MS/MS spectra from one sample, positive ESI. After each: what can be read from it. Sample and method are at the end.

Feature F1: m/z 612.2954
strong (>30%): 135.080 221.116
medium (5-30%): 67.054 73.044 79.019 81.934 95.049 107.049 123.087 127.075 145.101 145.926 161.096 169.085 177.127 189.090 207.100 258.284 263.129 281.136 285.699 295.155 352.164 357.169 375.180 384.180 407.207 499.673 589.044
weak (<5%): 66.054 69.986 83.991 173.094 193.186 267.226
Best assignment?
C37H42NO7+; most likely C37H41NO7 as [M+H]+. No structure assigned. This scan alone may not settle the call. Observed at 17.9 min.
Annotated peaks: 407.207 C22H31O7+ | 384.180 C22H26NO5+ | 375.180 C21H27O6+ | 357.169 C21H25O5+ | 263.129 C18H17NO+• | 221.116 C13H17O3+ | 207.100 C12H15O3+ | 189.090 C12H13O2+ | 177.127 C12H17O+ | 169.085 C9H13O3+ | 161.096 C11H13O+ | 145.101 C11H13+ | 135.080 C9H11O+ | 127.075 C7H11O2+ | 107.049 C7H7O+ | 95.049 C6H7O+ | 67.054 C5H7+

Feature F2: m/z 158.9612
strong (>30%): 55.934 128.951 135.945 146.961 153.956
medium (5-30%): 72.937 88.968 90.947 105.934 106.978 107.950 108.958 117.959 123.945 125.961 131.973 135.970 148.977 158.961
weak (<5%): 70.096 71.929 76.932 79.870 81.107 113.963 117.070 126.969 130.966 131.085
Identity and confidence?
Reads as inorganic or metal-containing ion. Observed at 18.0 min.

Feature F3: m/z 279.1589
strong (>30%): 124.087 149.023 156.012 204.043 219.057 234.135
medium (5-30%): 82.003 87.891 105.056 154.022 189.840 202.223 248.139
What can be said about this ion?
C16H23O4+; most likely C16H22O4 as [M+H]+. No structure assigned. Observed at 18.1 min.

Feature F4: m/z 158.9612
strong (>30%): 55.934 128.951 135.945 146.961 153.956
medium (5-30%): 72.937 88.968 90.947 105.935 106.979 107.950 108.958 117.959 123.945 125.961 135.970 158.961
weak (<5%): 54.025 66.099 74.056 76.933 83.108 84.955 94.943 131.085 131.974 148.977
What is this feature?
Reads as inorganic or metal-containing ion. Observed at 18.4 min.

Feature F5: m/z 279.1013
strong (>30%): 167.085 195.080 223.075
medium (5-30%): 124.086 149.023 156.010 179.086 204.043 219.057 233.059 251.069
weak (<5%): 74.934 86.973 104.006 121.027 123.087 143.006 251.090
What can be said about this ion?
Ranked ion formulas (unconfirmed): C18H15O3+, score 0.87. Under C18H15O3+: fragment formulas: 251.069 C16H11O3+, 233.059 C16H9O2+, 223.075 C15H11O2+, 195.080 C14H11O+, 179.086 C14H11+, 167.085 C13H11+, 149.023 C8H5O3+. Mass differences fit C2H6O to 233.059. Observed at 18.5 min.

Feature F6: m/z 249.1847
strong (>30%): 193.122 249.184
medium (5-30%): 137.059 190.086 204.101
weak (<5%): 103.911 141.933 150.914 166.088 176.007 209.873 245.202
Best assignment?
C16H25O2+; most likely C16H24O2 as [M+H]+. No structure assigned. Observed at 18.6 min.
Annotated peaks: 249.184 C16H25O2+ precursor | 193.122 C12H17O2+ | 137.059 C8H9O2+
Ranked candidates for C16H24O2 [M+H]+: 0.21 3',5'-Bis(tert-butyl)-4'-hydroxyacetophenone, CC(=O)c1cc(C(C)(C)C)c(O)c(C(C)(C)C)c1 | 0.79 not listed

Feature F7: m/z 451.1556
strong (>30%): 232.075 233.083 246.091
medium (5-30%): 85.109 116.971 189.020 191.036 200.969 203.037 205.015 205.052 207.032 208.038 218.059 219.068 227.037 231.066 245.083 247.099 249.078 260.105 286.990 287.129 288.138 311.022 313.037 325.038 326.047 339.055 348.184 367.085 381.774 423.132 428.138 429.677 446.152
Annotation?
Reads as calcium adduct ion (CaC17H33NO8S+). Observed at 18.7 min.

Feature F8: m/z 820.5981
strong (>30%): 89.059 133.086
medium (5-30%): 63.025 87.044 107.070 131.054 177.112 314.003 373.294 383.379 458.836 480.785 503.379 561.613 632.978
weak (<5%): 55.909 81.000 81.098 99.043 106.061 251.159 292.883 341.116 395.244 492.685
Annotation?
Best ion formula, uncertain: C40H86NO15+. Observed at 19.0 min.
Annotated peaks: 373.294 C21H41O5+ | 177.112 C8H17O4+ | 133.086 C6H13O3+ | 107.070 C4H11O3+ | 99.043 C5H7O2+ | 89.059 C4H9O2+ | 87.044 C4H7O2+
Ranked candidates for C40H82O15 [M+NH4]+: 0.50 CCCCCCCCCCCCOCCOCCOCCOCCOCCOCCOCCOCCOCCOCCOCCOCCOCCOCCO | 0.50 not listed

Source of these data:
Instrument: Q Exactive
Study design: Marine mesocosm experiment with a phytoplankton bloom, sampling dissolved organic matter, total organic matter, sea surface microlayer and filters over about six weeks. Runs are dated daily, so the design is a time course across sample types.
Sample: run type: blank
Study: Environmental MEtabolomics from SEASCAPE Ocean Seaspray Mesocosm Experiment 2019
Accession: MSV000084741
